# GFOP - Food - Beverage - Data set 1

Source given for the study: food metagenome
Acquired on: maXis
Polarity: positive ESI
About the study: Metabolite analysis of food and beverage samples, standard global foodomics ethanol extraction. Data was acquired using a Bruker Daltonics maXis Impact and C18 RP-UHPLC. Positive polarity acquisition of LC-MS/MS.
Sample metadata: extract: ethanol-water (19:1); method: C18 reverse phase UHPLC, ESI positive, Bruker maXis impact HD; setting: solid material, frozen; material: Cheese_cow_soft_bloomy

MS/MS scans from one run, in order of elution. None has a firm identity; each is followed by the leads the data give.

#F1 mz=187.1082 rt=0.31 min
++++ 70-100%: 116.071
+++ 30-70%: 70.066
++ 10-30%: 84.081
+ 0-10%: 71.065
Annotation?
Likely Alanyl-proline, CC(N)C(=O)N1CCCC1C(=O)O or a close isomer (C8H14N2O3, [M+H]+). Class: Carboxylic acids and derivatives.
Fragment ions: 116.071 = C5H10NO2+; 84.081 = C5H10N+; 70.066 = C4H8N+
Structure candidates for C8H14N2O3 [M+H]+, most likely first: Alanyl-proline, CC(N)C(=O)N1CCCC1C(=O)O 0.77; not listed 0.23

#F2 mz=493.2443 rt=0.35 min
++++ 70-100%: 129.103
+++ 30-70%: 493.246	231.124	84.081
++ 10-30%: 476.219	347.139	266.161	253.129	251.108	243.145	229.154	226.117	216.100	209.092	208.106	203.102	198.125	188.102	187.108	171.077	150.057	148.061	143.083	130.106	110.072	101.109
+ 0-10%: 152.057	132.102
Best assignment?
Low-mass fragments fit 129.103 C6H13N2O+, 84.081 C5H10N+. Commonly read as 84.081 (lysine or pipecolate immonium), though other structures fit. Candidate ion formulas, none certain: C19H37N6O7S+ 0.15.

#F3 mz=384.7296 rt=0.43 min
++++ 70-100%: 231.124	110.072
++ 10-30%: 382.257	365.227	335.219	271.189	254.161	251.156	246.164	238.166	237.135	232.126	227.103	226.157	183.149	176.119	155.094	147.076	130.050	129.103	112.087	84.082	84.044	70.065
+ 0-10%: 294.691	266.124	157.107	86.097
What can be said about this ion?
Low-mass fragments fit 147.076 C5H11N2O3+, 130.050 C5H8NO3+, 129.103 C6H13N2O+, 112.087 C5H10N3+, 86.097 C5H12N+, 84.082 C5H10N+, 84.044 C4H6NO+, 70.065 C4H8N+. Commonly read as 70.065 (proline immonium), though other structures fit.

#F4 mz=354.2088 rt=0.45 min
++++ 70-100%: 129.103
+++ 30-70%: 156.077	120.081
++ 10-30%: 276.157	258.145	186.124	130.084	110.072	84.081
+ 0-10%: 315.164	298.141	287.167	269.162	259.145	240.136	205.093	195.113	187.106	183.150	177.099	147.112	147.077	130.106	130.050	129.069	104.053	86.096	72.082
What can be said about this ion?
Low-mass fragments fit 147.112 C6H15N2O2+, 129.103 C6H13N2O+, 120.081 C8H10N+, 84.081 C5H10N+. Commonly read as 120.081 (phenylalanine immonium), 84.081 (lysine or pipecolate immonium), though other structures fit.

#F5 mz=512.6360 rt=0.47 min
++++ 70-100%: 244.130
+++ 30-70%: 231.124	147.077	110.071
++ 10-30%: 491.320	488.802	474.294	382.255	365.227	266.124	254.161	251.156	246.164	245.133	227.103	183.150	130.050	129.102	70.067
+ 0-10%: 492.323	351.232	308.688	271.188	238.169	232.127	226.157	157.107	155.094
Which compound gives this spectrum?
Low-mass fragments fit 147.077 C5H11N2O3+, 130.050 C5H8NO3+, 129.102 C6H13N2O+, 110.071 C5H8N3+. Commonly read as 110.071 (histidine immonium), though other structures fit.

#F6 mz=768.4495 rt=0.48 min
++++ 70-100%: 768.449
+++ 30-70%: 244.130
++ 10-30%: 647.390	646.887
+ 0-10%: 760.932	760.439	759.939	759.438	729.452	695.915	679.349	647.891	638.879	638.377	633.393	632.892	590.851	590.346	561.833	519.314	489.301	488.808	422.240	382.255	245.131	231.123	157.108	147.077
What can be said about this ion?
Low-mass fragments fit 157.108 C6H13N4O+, 147.077 C5H11N2O3+.

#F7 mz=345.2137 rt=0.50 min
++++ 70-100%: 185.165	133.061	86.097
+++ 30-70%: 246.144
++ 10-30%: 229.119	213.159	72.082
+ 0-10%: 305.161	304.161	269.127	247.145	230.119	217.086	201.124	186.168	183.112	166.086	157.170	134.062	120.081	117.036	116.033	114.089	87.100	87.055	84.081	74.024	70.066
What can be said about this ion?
C15H29N4O5+; most likely C15H28N4O5 as [M+H]+. No structure assigned. Class: Polypeptides.
Fragment ions: 246.144 = C10H20N3O4+; 230.119 = C14H16NO2+; 229.119 = C10H17N2O4+; 213.159 = C11H21N2O2+; 185.165 = C10H21N2O+; 133.061 = C4H9N2O3+; 120.081 = C8H10N+; 87.055 = C3H7N2O+; 86.097 = C5H12N+; 84.081 = C5H10N+; 72.082 = C4H10N+
Structure candidates for C15H28N4O5 [M+H]+, most likely first: Val-Leu-Asn, CC(C)CC(NC(=O)C(N)C(C)C)C(=O)NC(CC(N)=O)C(=O)O 0.21; Val-Ile-Asn, CCC(C)C(NC(=O)C(N)C(C)C)C(=O)NC(CC(N)=O)C(=O)O 0.08; not listed 0.71

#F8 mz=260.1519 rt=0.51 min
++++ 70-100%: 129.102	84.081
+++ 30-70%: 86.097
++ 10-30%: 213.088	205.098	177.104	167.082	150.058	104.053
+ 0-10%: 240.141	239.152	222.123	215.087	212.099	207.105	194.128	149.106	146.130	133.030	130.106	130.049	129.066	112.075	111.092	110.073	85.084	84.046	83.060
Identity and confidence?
Low-mass fragments fit 146.130 C6H16N3O+, 129.102 C6H13N2O+, 111.092 C6H11N2+, 86.097 C5H12N+, 84.081 C5H10N+, 83.060 C4H7N2+. Commonly read as 86.097 (leucine or isoleucine immonium), 84.081 (lysine or pipecolate immonium), though other structures fit.

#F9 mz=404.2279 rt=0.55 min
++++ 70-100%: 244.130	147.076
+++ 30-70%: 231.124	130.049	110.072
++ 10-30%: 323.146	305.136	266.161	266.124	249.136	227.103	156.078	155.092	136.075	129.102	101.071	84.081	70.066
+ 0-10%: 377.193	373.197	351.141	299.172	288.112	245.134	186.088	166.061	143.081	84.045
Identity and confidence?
Low-mass fragments fit 155.092 C6H11N4O+, 147.076 C5H11N2O3+, 143.081 C6H11N2O2+, 101.071 C4H9N2O+, 84.081 C5H10N+, 70.066 C4H8N+. Commonly read as 84.081 (lysine or pipecolate immonium), 70.066 (proline immonium), though other structures fit.

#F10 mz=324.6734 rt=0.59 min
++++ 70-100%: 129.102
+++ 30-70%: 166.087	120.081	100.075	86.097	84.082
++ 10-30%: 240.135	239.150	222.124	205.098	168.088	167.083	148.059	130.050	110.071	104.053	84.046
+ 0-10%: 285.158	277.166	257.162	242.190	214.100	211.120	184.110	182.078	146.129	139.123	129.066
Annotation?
Low-mass fragments fit 120.081 C8H10N+, 110.071 C5H8N3+, 86.097 C5H12N+. Commonly read as 120.081 (phenylalanine immonium), 86.097 (leucine or isoleucine immonium), though other structures fit.

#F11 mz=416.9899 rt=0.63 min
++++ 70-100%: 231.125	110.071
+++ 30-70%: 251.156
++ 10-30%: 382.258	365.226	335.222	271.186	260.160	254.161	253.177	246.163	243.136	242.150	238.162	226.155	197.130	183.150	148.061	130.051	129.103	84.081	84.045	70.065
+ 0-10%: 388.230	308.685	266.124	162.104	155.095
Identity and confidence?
Low-mass fragments fit 130.051 C5H8NO3+, 129.103 C6H13N2O+, 110.071 C5H8N3+, 84.081 C5H10N+, 84.045 C4H6NO+, 70.065 C4H8N+. Commonly read as 110.071 (histidine immonium), 84.045 (glutamate or glutamine fragment), 70.065 (proline immonium), though other structures fit.

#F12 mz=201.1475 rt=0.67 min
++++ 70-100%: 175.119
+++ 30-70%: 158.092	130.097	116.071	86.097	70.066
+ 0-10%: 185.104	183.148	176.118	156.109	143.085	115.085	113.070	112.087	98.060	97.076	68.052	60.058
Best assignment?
Low-mass fragments fit 158.092 C6H12N3O2+, 130.097 C5H12N3O+.

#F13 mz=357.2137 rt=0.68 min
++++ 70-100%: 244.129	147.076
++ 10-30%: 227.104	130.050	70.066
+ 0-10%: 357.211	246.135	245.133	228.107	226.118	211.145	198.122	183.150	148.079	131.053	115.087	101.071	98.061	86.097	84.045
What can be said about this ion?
[M+H]+ of C16H28N4O5; a weak lead is Ile-Pro-Gln, CCC(C)C(N)C(=O)N1CCCC1C(=O)NC(CCC(N)=O)C(=O)O or something close to it.
Fragment ions: 357.211 = C16H29N4O5+ (precursor); 244.129 = C10H18N3O4+; 227.104 = C10H15N2O4+; 183.150 = C10H19N2O+; 147.076 = C5H11N2O3+; 130.050 = C5H8NO3+; 86.097 = C5H12N+; 70.066 = C4H8N+
Structure candidates for C16H28N4O5 [M+H]+, most likely first: Ile-Pro-Gln, CCC(C)C(N)C(=O)N1CCCC1C(=O)NC(CCC(N)=O)C(=O)O 0.38; Leu-Pro-Gln, CC(C)CC(N)C(=O)N1CCCC1C(=O)NC(CCC(N)=O)C(=O)O 0.20; not listed 0.42

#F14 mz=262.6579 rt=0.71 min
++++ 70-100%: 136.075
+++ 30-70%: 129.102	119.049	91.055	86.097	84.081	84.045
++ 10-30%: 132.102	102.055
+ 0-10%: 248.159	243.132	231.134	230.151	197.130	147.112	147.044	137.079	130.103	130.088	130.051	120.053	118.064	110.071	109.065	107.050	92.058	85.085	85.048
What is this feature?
Unassigned.

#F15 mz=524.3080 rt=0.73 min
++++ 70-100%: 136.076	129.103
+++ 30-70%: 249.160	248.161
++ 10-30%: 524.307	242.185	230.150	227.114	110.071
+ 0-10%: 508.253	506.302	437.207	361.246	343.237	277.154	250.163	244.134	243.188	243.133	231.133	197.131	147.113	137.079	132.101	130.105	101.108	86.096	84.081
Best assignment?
Tentative composition C25H42N5O7+.
Fragment ions: 524.307 = C25H42N5O7+ (precursor); 249.160 = C14H21N2O2+; 248.161 = C10H22N3O4+; 230.150 = C10H20N3O3+; 227.114 = C9H15N4O3+; 147.113 = C6H15N2O2+; 136.076 = C8H10NO+; 129.103 = C6H13N2O+; 110.071 = C5H8N3+; 101.108 = C5H13N2+; 86.096 = C5H12N+; 84.081 = C5H10N+

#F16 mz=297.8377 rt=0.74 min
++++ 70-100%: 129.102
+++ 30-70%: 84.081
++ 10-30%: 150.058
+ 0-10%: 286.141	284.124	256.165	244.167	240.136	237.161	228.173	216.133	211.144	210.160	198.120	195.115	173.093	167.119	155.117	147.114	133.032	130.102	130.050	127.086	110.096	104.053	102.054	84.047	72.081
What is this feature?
Low-mass fragments fit 84.081 C5H10N+, 72.081 C4H10N+. Commonly read as 84.081 (lysine or pipecolate immonium), though other structures fit.

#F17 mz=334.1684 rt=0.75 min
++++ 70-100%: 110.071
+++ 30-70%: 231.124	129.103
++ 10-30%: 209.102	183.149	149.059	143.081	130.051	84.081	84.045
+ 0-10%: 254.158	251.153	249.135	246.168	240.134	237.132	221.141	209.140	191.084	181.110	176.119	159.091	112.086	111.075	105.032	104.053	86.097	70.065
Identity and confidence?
Low-mass fragments fit 129.103 C6H13N2O+, 112.086 C5H10N3+, 110.071 C5H8N3+, 86.097 C5H12N+, 84.081 C5H10N+, 84.045 C4H6NO+, 70.065 C4H8N+. Commonly read as 110.071 (histidine immonium), 84.081 (lysine or pipecolate immonium), 84.045 (glutamate or glutamine fragment), though other structures fit.

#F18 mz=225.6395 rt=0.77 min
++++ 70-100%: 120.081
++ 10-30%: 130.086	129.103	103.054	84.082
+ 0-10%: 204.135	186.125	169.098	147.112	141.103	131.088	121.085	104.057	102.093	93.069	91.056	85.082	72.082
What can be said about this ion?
Unknown.

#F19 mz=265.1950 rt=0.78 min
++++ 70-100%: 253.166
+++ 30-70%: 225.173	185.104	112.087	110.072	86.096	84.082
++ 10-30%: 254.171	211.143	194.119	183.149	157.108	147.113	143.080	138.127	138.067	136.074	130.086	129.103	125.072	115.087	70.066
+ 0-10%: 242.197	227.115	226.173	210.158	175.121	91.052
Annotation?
Low-mass fragments fit 147.113 C6H15N2O2+, 86.096 C5H12N+. Commonly read as 86.096 (leucine or isoleucine immonium), though other structures fit.
